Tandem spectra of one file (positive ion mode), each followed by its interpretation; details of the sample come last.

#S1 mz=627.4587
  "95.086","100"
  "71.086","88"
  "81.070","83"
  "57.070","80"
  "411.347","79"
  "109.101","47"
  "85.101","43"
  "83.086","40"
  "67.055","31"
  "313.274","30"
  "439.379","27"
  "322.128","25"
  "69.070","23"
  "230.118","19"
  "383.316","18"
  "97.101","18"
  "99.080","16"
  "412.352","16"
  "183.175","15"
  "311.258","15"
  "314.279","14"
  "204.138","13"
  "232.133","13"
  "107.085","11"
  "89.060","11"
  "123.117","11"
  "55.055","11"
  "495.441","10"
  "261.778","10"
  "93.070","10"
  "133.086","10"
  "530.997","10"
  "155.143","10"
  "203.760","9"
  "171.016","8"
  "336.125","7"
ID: Best ion formula, uncertain: C34H63N2O8+. This spectrum alone may not be enough to confirm it. Estimated probability 0.54. RT = 6.8 min

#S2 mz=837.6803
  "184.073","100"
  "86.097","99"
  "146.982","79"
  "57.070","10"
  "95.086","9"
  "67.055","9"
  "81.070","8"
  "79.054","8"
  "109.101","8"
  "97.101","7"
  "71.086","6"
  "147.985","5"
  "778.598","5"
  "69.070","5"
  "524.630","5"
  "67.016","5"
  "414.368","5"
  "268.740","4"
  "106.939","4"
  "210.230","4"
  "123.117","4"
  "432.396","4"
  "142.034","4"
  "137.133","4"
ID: Small ions: 95.086 C7H11+, 86.097 C5H12N+, 57.070 C4H9+. No formula scored well. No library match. RT = 6.8 min

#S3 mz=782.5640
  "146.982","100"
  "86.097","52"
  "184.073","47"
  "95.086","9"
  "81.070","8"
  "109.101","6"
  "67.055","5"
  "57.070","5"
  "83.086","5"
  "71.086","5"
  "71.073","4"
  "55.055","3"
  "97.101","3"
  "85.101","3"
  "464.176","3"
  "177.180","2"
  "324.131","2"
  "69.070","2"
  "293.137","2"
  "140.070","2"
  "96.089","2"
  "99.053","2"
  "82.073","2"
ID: C42H82NNaO8P+; most likely C42H82NO8P as [M+Na]+. No structure assigned. Likely class: Glycerophospholipids. Estimated probability 0.73. RT = 6.8 min

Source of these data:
Source: Homo sapiens
Acquired on: Q Exactive
Material: human milk
